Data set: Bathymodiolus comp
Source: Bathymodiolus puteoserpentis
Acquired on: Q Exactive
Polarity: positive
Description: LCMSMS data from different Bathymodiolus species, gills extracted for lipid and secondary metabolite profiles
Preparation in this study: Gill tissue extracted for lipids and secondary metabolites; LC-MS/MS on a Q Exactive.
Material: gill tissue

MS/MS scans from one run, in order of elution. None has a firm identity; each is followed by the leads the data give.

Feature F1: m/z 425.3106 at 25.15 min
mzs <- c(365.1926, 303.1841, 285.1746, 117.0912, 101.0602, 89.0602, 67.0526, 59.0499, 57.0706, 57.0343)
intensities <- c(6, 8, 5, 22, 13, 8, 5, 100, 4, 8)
annotation <- c(NA, NA, NA, "C6H13O2+", "C5H9O2+", "C4H9O2+", NA, "C3H7O+", NA, "C3H5O+")
ID: Likely PPG (7), CC(O)COC(C)COC(C)COC(C)COC(C)COC(C)COC(C)CO (C21H44O8, [M+H]+). Class: Organooxygen compounds.
Structure candidates for C21H44O8 [M+H]+, most likely first: PPG (7), CC(O)COC(C)COC(C)COC(C)COC(C)COC(C)COC(C)CO, p=0.70; other, p=0.30

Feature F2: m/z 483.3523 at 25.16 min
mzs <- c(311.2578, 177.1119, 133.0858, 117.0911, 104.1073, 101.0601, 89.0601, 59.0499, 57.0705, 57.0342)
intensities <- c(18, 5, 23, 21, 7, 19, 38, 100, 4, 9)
annotation <- c(NA, "C8H17O4+", "C6H13O3+", "C6H13O2+", NA, "C5H9O2+", "C4H9O2+", "C3H7O+", "C4H9+", "C3H5O+")
ID: Likely PPG (8), CC(O)COC(C)COC(C)COC(C)COC(C)COC(C)COC(C)COC(C)CO or a close isomer (C24H50O9, [M+H]+). Class: Organooxygen compounds.
Structure candidates for C24H50O9 [M+H]+, most likely first: PPG (8), CC(O)COC(C)COC(C)COC(C)COC(C)COC(C)COC(C)COC(C)CO, p=0.25; CC(O)COC(C)COC(C)COC(C)COCC(C)OCC(C)OCC(C)OCC(C)O, p=0.12; other, p=0.63

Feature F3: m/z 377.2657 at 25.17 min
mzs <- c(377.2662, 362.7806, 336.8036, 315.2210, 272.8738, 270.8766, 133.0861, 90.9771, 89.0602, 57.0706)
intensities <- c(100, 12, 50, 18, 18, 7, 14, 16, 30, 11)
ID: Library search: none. No formula scored well. Small ions: 133.0861 C6H13O3+, 89.0602 C4H9O2+, 57.0706 C4H9+. Commonly read as 133.0861 (polyethylene glycol unit), 89.0602 (polyethylene glycol unit), though other structures fit.

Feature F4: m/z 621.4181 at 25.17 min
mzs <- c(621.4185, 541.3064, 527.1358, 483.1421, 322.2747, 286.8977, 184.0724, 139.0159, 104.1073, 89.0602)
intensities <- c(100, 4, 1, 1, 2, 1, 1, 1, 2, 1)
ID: Ion formula C30H62NaO11+; adduct and structure open. This ion alone may not settle the call.

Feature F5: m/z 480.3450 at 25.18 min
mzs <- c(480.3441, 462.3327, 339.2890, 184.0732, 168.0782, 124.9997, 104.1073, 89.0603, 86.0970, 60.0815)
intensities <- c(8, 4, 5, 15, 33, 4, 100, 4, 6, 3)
annotation <- c("C24H51NO6P+ (precursor)", NA, NA, "C5H15NO4P+", "C5H15NO3P+", NA, "C5H14NO+", NA, "C5H12N+", NA)
ID: Likely formula C24H50NO6P ([M+H]+, ion C24H51NO6P+). Class: Glycerophospholipids.

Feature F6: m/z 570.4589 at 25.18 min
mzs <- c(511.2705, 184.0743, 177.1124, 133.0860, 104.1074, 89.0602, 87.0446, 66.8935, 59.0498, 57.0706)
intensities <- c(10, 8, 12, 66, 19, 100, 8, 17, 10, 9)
annotation <- c(NA, NA, "C8H17O4+", "C6H13O3+", NA, "C4H9O2+", "C4H7O2+", NA, "C3H7O+", "C4H9+")
ID: Ion formula probably C29H64NO9+.
Structure candidates for C29H60O9 [M+NH4]+, most likely first: CCCCCCCCCCCCCOCCOCCOCCOCCOCCOCCOCCOCCO, p=0.12; CCCCCCCCCCCCOCC(C)OCCOCCOCCOCCOCCOCCOCCO, p=0.04; other, p=0.84

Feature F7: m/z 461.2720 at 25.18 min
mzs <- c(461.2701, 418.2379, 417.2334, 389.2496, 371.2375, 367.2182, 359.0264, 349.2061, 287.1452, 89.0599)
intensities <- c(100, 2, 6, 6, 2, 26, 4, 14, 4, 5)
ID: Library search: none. No formula scored well. Small ions: 89.0599 C4H9O2+. Commonly read as 89.0599 (polyethylene glycol unit), though other structures fit.

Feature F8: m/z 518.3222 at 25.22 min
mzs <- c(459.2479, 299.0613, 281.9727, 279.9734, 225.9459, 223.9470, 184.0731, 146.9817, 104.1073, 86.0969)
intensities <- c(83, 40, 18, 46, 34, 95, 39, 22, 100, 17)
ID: Likely the lipid LPC 16:0 (C24H50NO7P, [M+Na]+).

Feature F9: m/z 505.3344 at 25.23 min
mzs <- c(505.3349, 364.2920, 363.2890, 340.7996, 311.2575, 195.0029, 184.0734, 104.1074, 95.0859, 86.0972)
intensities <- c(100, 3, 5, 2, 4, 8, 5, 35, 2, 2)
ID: Ion formula C24H50NaO9+; adduct and structure open. This ion alone may not settle the call.

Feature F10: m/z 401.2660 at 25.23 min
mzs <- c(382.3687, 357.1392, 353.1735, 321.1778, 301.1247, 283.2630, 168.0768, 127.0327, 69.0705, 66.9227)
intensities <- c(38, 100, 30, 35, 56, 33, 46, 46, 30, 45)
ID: Ion formula probably C23H38NaO4+. This ion alone may not settle the call.

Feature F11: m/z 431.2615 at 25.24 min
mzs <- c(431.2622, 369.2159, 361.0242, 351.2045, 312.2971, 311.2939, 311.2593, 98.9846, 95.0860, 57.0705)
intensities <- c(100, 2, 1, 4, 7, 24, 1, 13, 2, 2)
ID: Ion formula probably C20H40NaO8+. This ion alone may not settle the call.

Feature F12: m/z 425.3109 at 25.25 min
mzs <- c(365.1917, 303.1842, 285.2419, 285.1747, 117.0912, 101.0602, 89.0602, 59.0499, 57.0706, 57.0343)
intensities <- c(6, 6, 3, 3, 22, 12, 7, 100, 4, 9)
annotation <- c(NA, NA, NA, NA, "C6H13O2+", "C5H9O2+", "C4H9O2+", "C3H7O+", "C4H9+", "C3H5O+")
ID: Likely PPG (7), CC(O)COC(C)COC(C)COC(C)COC(C)COC(C)COC(C)CO (C21H44O8, [M+H]+). Class: Organooxygen compounds.
Structure candidates for C21H44O8 [M+H]+, most likely first: PPG (7), CC(O)COC(C)COC(C)COC(C)COC(C)COC(C)COC(C)CO, p=0.71; other, p=0.29

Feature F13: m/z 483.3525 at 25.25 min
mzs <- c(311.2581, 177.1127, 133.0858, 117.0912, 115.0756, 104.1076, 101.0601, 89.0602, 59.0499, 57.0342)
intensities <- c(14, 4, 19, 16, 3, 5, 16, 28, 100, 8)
annotation <- c(NA, NA, "C6H13O3+", "C6H13O2+", NA, NA, "C5H9O2+", "C4H9O2+", "C3H7O+", "C3H5O+")
ID: Likely PPG (8), CC(O)COC(C)COC(C)COC(C)COC(C)COC(C)COC(C)COC(C)CO or a close isomer (C24H50O9, [M+H]+). Class: Organooxygen compounds.
Structure candidates for C24H50O9 [M+H]+, most likely first: PPG (8), CC(O)COC(C)COC(C)COC(C)COC(C)COC(C)COC(C)COC(C)CO, p=0.25; CC(O)COC(C)COC(C)COC(C)COCC(C)OCC(C)OCC(C)OCC(C)O, p=0.12; other, p=0.63

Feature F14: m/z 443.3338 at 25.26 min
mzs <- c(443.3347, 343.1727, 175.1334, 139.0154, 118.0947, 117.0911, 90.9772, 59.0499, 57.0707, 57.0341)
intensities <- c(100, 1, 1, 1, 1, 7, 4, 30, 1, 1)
annotation <- c("C23H48NaO6+ (precursor)", NA, "C9H19O3+", NA, NA, "C6H13O2+", NA, "C3H7O+", "C4H9+", "C3H5O+")
ID: Ion formula probably C23H48NaO6+.
Structure candidates for C23H48O6 [M+Na]+, most likely first: CCCCCCCCOC(C)COC(C)COC(C)COC(C)COC(C)CO, p=0.09; CCCCCCCCOCC(C)OCC(C)OCC(C)OCC(C)OCC(C)O (in silico), p=0.07; CCCCOCC(C)OCC(C)OCC(C)OCC(C)OCC(C)OCCCC, p=0.04; other, p=0.80

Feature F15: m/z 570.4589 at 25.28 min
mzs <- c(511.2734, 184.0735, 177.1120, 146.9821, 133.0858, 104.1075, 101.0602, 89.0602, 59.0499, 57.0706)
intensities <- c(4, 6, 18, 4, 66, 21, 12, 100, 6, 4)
annotation <- c(NA, NA, "C8H17O4+", NA, "C6H13O3+", NA, "C5H9O2+", "C4H9O2+", "C3H7O+", "C4H9+")
ID: Ion formula probably C29H64NO9+.

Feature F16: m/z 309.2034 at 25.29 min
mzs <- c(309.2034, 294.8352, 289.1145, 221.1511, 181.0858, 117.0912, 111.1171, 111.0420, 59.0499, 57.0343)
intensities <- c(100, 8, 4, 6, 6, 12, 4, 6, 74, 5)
annotation <- c("C16H30NaO4+ (precursor)", NA, NA, "C12H22NaO2+ (loss of C4H8O2)", NA, "C6H13O2+", "C8H15+", "C4H8NaO2+", "C3H7O+", "C3H5O+")
ID: [M+Na]+ of C16H30O4; best candidate, uncertain: 2,2,4-Trimethyl-1,3-pentadienol diisobutyrate, CC(C)C(=O)OCC(C)(C)C(OC(=O)C(C)C)C(C)C.
Structure candidates for C16H30O4 [M+Na]+, most likely first: 2,2,4-Trimethyl-1,3-pentadienol diisobutyrate, CC(C)C(=O)OCC(C)(C)C(OC(=O)C(C)C)C(C)C, p=0.51; other, p=0.49

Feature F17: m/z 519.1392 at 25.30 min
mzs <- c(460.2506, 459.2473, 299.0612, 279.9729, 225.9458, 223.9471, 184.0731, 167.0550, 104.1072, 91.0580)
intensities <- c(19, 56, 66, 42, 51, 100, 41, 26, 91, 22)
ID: Likely siloxane background ion. This scan alone may not settle the call.

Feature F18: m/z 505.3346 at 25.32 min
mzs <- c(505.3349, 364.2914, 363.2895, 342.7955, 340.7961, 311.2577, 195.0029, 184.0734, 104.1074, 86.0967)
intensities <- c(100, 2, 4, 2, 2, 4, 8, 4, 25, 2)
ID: Ion formula C24H50NaO9+; adduct and structure open. This ion alone may not settle the call.

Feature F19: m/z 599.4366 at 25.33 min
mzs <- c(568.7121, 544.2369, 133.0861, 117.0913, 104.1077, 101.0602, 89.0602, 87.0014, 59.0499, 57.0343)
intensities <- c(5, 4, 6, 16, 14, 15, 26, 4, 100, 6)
annotation <- c(NA, NA, "C6H13O3+", "C6H13O2+", NA, "C5H9O2+", "C4H9O2+", NA, "C3H7O+", "C3H5O+")
ID: Tentatively CC(O)COC(C)COC(C)COC(C)COC(C)COCC(C)OCC(C)OCC(C)OCC(C)OCC(C)O or a related isomer (C30H62O11, [M+H]+). Class: Organooxygen compounds.
Structure candidates for C30H62O11 [M+H]+, most likely first: PPG (10), CC(O)COC(C)COC(C)COC(C)COC(C)COC(C)COC(C)COC(C)COC(C)COC(C)CO, p=0.30; CC(O)COC(C)COC(C)COC(C)COC(C)COCC(C)OCC(C)OCC(C)OCC(C)OCC(C)O, p=0.13; other, p=0.57

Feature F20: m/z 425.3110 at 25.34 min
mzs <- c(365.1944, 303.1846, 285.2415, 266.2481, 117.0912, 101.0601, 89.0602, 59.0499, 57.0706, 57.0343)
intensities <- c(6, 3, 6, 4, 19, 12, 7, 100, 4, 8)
annotation <- c(NA, NA, NA, NA, "C6H13O2+", "C5H9O2+", "C4H9O2+", "C3H7O+", NA, "C3H5O+")
ID: Likely PPG (7), CC(O)COC(C)COC(C)COC(C)COC(C)COC(C)COC(C)CO (C21H44O8, [M+H]+). Class: Organooxygen compounds.
Structure candidates for C21H44O8 [M+H]+, most likely first: PPG (7), CC(O)COC(C)COC(C)COC(C)COC(C)COC(C)COC(C)CO, p=0.71; other, p=0.29

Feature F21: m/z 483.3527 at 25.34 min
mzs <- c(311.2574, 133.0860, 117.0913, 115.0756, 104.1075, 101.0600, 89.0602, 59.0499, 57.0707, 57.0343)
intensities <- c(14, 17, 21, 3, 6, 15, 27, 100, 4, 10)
annotation <- c(NA, "C6H13O3+", "C6H13O2+", NA, NA, "C5H9O2+", "C4H9O2+", "C3H7O+", "C4H9+", "C3H5O+")
ID: Likely PPG (8), CC(O)COC(C)COC(C)COC(C)COC(C)COC(C)COC(C)COC(C)CO or a close isomer (C24H50O9, [M+H]+). Class: Organooxygen compounds.
Structure candidates for C24H50O9 [M+H]+, most likely first: PPG (8), CC(O)COC(C)COC(C)COC(C)COC(C)COC(C)COC(C)COC(C)CO, p=0.25; CC(O)COC(C)COC(C)COC(C)COCC(C)OCC(C)OCC(C)OCC(C)O, p=0.12; other, p=0.63

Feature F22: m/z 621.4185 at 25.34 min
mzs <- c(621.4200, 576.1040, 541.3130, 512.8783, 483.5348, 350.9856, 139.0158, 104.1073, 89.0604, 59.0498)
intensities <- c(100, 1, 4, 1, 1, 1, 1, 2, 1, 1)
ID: Ion formula C30H62NaO11+; adduct and structure open. This ion alone may not settle the call.

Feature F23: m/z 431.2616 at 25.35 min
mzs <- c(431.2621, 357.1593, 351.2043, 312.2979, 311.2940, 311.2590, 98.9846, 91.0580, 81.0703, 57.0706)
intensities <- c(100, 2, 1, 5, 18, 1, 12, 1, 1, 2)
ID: Ion formula probably C20H40NaO8+. This ion alone may not settle the call.

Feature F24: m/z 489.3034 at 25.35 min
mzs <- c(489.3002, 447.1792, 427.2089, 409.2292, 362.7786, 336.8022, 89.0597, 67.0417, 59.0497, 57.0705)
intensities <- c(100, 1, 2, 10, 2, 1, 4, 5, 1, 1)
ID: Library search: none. No formula scored well. Small ions: 89.0597 C4H9O2+, 59.0497 C3H7O+, 57.0705 C4H9+. Commonly read as 89.0597 (polyethylene glycol unit), though other structures fit.

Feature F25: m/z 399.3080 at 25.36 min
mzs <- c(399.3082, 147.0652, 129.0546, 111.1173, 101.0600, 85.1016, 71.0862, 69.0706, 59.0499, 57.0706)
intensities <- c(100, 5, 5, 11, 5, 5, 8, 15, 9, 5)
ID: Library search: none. Tentative formulas, best first: C21H44NaO5+ (score 0.13, explains 83%). Small ions: 129.0546 C6H9O3+, 111.1173 C8H15+, 101.0600 C5H9O2+, 85.1016 C6H13+, 71.0862 C5H11+, 69.0706 C5H9+, 59.0499 C3H7O+, 57.0706 C4H9+.

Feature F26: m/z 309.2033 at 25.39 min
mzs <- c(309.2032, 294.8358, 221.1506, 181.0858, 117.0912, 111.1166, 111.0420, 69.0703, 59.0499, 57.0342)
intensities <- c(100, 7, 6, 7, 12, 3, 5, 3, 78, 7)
annotation <- c("C16H30NaO4+ (precursor)", NA, NA, NA, "C6H13O2+", "C8H15+", "C4H8NaO2+", "C5H9+", "C3H7O+", "C3H5O+")
ID: [M+Na]+ of C16H30O4; best candidate, uncertain: 2,2,4-Trimethyl-1,3-pentadienol diisobutyrate, CC(C)C(=O)OCC(C)(C)C(OC(=O)C(C)C)C(C)C.
Structure candidates for C16H30O4 [M+Na]+, most likely first: 2,2,4-Trimethyl-1,3-pentadienol diisobutyrate, CC(C)C(=O)OCC(C)(C)C(OC(=O)C(C)C)C(C)C, p=0.52; other, p=0.48

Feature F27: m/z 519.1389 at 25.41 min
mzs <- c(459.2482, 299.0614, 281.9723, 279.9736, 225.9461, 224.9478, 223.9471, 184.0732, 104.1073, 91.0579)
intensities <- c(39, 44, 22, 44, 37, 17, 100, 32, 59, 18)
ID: Likely siloxane background ion. This scan alone may not settle the call.

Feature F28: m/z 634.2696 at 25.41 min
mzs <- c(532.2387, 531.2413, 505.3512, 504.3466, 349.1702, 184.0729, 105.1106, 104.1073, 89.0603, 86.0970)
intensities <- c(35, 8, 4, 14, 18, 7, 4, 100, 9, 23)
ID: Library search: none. No formula scored well. Small ions: 104.1073 C5H14NO+, 89.0603 C4H9O2+, 86.0970 C5H12N+. Commonly read as 104.1073 (choline), though other structures fit.

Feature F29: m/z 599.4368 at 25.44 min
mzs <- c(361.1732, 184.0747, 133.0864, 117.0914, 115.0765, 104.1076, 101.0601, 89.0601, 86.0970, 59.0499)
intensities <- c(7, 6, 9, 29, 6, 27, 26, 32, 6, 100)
annotation <- c(NA, NA, "C6H13O3+", "C6H13O2+", "C6H11O2+", NA, "C5H9O2+", "C4H9O2+", NA, "C3H7O+")
ID: Tentatively CC(O)COC(C)COC(C)COC(C)COC(C)COCC(C)OCC(C)OCC(C)OCC(C)OCC(C)O or a related isomer (C30H62O11, [M+H]+). Class: Organooxygen compounds.
Structure candidates for C30H62O11 [M+H]+, most likely first: PPG (10), CC(O)COC(C)COC(C)COC(C)COC(C)COC(C)COC(C)COC(C)COC(C)COC(C)CO, p=0.30; CC(O)COC(C)COC(C)COC(C)COC(C)COCC(C)OCC(C)OCC(C)OCC(C)OCC(C)O, p=0.09; other, p=0.61

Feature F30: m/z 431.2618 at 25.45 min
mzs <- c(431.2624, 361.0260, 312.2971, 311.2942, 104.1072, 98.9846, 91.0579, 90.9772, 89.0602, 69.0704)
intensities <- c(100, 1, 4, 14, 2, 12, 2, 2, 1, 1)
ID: Ion formula probably C20H40NaO8+. This ion alone may not settle the call.
